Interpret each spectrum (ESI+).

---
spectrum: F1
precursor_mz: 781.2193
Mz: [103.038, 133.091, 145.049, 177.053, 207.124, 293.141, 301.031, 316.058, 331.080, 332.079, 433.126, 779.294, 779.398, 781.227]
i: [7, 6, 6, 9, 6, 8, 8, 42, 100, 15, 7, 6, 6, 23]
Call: Best ion formula, uncertain: C35H41O20+. (p = 0.58). Retention 225 s.

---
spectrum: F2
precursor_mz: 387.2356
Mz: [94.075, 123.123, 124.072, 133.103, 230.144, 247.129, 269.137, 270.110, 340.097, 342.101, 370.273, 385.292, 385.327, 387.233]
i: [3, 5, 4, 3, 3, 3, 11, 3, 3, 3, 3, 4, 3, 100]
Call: Not annotated. Retention 225 s.

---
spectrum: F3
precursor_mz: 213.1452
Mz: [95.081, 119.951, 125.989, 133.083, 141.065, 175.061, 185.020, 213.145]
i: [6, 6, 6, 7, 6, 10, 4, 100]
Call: Best ion formula, uncertain: C10H22NaO3+. This ion alone may not settle the call. Retention 226 s.

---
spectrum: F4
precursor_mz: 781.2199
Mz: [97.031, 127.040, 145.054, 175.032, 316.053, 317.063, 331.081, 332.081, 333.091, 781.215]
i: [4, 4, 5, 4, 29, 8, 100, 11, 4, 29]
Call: Best ion formula, uncertain: C35H41O20+. (p = 0.82). Retention 228 s.

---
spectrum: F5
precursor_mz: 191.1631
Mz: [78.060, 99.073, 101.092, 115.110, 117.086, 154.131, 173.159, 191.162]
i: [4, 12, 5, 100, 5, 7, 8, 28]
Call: C10H23O3+; most likely C10H22O3 as [M+H]+. No structure assigned. This scan alone may not settle the call. (p = 0.80). Retention 230 s.

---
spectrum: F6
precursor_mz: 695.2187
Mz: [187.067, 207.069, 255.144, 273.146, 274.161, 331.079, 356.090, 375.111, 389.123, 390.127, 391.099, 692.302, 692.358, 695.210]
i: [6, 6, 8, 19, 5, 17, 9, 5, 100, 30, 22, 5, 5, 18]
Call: Fragments: 391.099 C19H19O9+, 389.123 C20H21O8+, 331.079 C17H15O7+, 273.146 C17H21O3+. Best ion formula, uncertain: C32H39O17+. (p = 0.58). Retention 230 s.

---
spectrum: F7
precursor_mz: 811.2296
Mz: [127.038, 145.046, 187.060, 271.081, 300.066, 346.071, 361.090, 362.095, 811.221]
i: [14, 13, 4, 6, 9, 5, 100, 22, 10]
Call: Best ion formula, uncertain: C36H43O21+. (p = 0.80). Retention 231 s.

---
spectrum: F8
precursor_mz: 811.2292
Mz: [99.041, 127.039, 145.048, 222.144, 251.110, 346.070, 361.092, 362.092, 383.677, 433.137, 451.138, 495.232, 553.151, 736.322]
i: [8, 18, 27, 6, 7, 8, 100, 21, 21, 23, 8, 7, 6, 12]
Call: Best ion formula, uncertain: C36H43O21+. (p = 0.63). Retention 232 s.

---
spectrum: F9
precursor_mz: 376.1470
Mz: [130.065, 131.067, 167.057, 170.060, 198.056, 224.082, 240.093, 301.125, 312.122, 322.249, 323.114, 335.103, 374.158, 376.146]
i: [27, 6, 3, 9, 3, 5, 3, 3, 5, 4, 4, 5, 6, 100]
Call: Low-mass fragments fit 130.065 C9H8N+. Possible markers: 130.065 (indole methylene). Retention 236 s.

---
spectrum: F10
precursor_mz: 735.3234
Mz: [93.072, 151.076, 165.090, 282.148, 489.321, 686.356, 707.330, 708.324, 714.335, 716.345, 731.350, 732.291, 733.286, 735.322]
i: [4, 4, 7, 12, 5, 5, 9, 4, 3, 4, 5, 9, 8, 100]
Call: Neutral losses: CO to 707.330. Best ion formula, uncertain: C37H44N8NaO7+. This scan alone may not settle the call. Retention 237 s.

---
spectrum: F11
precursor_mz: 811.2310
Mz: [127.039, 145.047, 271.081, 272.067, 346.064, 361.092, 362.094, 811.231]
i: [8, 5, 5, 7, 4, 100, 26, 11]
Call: Best ion formula, uncertain: C36H43O21+. (p = 0.80). Retention 238 s.

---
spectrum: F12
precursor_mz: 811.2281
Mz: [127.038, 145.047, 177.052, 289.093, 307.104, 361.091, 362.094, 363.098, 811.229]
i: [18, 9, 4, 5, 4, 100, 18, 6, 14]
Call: Best ion formula, uncertain: C36H43O21+. (p = 0.80). Retention 238 s.

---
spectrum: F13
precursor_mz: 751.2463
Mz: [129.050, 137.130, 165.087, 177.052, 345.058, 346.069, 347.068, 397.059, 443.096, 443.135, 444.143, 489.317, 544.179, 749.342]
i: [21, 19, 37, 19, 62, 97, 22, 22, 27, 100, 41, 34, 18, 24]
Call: Best ion formula, uncertain: C33H44NaO18+. This scan alone may not settle the call. (p = 0.70). Retention 241 s.

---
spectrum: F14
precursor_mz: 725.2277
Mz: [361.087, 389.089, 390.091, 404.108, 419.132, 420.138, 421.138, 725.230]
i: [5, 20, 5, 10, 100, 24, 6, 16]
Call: [M+H]+ of C33H40O18; a weak lead is Natsudaidain 3-(4-O-3-hydroxy-3-methylglutaroylglucoside), COc1ccc(-c2oc3c(OC)c(OC)c(OC)c(OC)c3c(=O)c2OC2OC(CO)C(OC(=O)CC(C)(O)CC(=O)O)C(O)C2O)cc1OC or something close to it. (p = 0.52). Retention 244 s.
Candidates for C33H40O18 [M+H]+, with the chance of each: Natsudaidain 3-(4-O-3-hydroxy-3-methylglutaroylglucoside), COc1ccc(-c2oc3c(OC)c(OC)c(OC)c(OC)c3c(=O)c2OC2OC(CO)C(OC(=O)CC(C)(O)CC(=O)O)C(O)C2O)cc1OC, p=0.43 | COc1ccc(-c2oc3c(OC)c(OC)c(OC)c(OC)c3c(=O)c2OC2OC(COC(=O)CC(C)(O)CC(=O)O)C(O)C(O)C2O)cc1OC, p=0.36 | not listed, p=0.21

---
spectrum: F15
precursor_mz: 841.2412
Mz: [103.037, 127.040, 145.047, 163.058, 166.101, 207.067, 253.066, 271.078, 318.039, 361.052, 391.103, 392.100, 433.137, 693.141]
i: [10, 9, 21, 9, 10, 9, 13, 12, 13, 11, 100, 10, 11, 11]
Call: Best ion formula, uncertain: C37H45O22+. This scan alone may not settle the call. (p = 0.79). Retention 245 s.

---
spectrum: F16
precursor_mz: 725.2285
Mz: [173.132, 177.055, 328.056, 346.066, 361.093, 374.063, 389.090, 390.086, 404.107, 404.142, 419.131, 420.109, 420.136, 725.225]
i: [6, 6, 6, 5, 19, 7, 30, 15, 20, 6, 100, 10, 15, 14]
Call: [M+H]+ of C33H40O18; a weak lead is Natsudaidain 3-(4-O-3-hydroxy-3-methylglutaroylglucoside), COc1ccc(-c2oc3c(OC)c(OC)c(OC)c(OC)c3c(=O)c2OC2OC(CO)C(OC(=O)CC(C)(O)CC(=O)O)C(O)C2O)cc1OC or something close to it. (p = 0.52). Retention 246 s.
Candidates for C33H40O18 [M+H]+, with the chance of each: Natsudaidain 3-(4-O-3-hydroxy-3-methylglutaroylglucoside), COc1ccc(-c2oc3c(OC)c(OC)c(OC)c(OC)c3c(=O)c2OC2OC(CO)C(OC(=O)CC(C)(O)CC(=O)O)C(O)C2O)cc1OC, p=0.43 | COc1ccc(-c2oc3c(OC)c(OC)c(OC)c(OC)c3c(=O)c2OC2OC(COC(=O)CC(C)(O)CC(=O)O)C(O)C(O)C2O)cc1OC, p=0.36 | not listed, p=0.21

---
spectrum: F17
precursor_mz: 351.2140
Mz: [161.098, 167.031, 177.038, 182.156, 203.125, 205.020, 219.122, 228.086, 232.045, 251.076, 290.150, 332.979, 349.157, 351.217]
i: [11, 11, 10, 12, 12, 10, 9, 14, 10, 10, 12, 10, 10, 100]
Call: Best ion formula, uncertain: C20H31O5+. This scan alone may not settle the call. Retention 246 s.

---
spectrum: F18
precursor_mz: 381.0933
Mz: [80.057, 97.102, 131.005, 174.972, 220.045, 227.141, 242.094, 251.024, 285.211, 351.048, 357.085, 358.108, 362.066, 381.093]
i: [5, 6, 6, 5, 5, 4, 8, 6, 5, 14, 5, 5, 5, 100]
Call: Best ion formula, uncertain: C19H18NaO7+. This scan alone may not settle the call. Retention 247 s.

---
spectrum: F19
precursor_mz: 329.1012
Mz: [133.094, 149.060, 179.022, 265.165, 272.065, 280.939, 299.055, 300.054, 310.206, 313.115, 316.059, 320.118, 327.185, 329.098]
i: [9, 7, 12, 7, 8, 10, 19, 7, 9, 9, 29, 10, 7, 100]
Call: Best ion formula, uncertain: C18H17O6+. Retention 247 s.

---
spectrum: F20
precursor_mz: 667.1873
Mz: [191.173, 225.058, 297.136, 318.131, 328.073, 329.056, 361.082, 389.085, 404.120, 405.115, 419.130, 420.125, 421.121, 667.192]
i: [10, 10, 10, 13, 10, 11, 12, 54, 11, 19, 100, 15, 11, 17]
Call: Best ion formula, uncertain: C30H35O17+. This scan alone may not settle the call. (p = 0.79). Retention 249 s.

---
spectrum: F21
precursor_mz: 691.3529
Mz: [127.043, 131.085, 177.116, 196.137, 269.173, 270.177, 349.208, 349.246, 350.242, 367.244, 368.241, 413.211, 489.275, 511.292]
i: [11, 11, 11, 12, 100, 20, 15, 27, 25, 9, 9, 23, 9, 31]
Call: Neutral losses: C6H12O6 to 511.292. Low-mass fragments fit 131.085 C10H11+. Retention 254 s.

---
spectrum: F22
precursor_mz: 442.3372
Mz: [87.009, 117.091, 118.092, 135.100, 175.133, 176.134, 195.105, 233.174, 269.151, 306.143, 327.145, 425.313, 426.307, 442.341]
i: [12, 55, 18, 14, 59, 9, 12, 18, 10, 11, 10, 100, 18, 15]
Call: Fragment formulas: 233.174 C12H25O4+, 175.133 C9H19O3+, 117.091 C6H13O2+. Best ion formula, uncertain: C21H48NO8+. Retention 254 s.

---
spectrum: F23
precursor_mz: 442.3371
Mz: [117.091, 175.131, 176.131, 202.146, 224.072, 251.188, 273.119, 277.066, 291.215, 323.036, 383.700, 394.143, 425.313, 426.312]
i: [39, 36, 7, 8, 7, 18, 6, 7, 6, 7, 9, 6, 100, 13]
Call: Best ion formula, uncertain: C21H48NO8+. This ion alone may not settle the call. Retention 255 s.

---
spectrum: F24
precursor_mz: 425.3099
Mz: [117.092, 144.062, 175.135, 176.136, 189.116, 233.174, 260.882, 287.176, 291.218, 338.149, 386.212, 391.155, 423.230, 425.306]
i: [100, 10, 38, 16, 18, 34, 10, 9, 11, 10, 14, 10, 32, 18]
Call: Assigned ions: 233.174 C12H25O4+, 117.092 C6H13O2+. [M+H]+ of C21H44O8; best candidate, uncertain: PPG (7), CC(O)COC(C)COC(C)COC(C)COC(C)COC(C)COC(C)CO. Retention 255 s.

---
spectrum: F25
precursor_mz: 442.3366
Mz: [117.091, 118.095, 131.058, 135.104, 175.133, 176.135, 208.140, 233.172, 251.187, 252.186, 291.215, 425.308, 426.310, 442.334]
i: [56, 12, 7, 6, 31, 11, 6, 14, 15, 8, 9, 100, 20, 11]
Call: Neutral losses: NH3 to 425.308. Fragment formulas: 425.308 C21H45O8+, 233.172 C12H25O4+, 175.133 C9H19O3+, 117.091 C6H13O2+. [M+NH4]+ of C21H44O8; a weak lead is PPG (7), CC(O)COC(C)COC(C)COC(C)COC(C)COC(C)COC(C)CO or something close to it. (p = 0.55). Retention 256 s.
Candidates for C21H44O8 [M+NH4]+, with the chance of each: PPG (7), CC(O)COC(C)COC(C)COC(C)COC(C)COC(C)COC(C)CO, p=0.22 | OCCCOCCCOCCCOCCCOCCCOCCCOCCCO, p=0.10 | CC(O)COCC(C)OCC(C)OCC(C)OCC(C)OCC(C)OCC(C)O, p=0.05 | not listed, p=0.63

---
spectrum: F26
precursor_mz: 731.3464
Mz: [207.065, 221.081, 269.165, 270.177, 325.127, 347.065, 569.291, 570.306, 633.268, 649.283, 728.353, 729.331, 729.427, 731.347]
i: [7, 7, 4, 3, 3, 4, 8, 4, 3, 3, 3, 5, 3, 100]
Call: Neutral losses: C6H10O5 to 569.291. Retention 256 s.

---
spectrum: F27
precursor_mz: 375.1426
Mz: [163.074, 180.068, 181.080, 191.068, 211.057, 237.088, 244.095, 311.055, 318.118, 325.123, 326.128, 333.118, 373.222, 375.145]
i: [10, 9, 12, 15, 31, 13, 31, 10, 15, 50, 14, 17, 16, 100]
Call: Main product ions: 237.088 C16H13O2+, 191.068 C11H11O3+, 163.074 C10H11O2+. C20H23O7+; most likely C20H22O7 as [M+H]+. No structure assigned. Retention 256 s.

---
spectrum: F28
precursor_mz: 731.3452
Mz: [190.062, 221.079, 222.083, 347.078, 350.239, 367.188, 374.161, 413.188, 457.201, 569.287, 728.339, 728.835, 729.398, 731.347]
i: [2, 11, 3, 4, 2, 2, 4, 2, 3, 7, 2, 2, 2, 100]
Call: Neutral losses: C6H10O5 to 569.287. Retention 257 s.

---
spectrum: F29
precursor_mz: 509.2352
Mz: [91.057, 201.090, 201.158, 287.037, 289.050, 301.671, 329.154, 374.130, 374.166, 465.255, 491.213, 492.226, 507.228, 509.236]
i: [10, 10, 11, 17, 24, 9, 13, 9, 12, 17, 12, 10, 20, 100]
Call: Best ion formula, uncertain: C24H38NaO10+. Retention 259 s.

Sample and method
Source: Citrus sinensis
Instrument: maXis 4G
Study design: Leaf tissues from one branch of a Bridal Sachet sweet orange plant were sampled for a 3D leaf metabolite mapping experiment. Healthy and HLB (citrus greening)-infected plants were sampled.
Extract: ethanol (100%)
Material: leaf
Title: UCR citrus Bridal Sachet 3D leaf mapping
Tags: citrus, orange, HLB, greening, leaf
MassIVE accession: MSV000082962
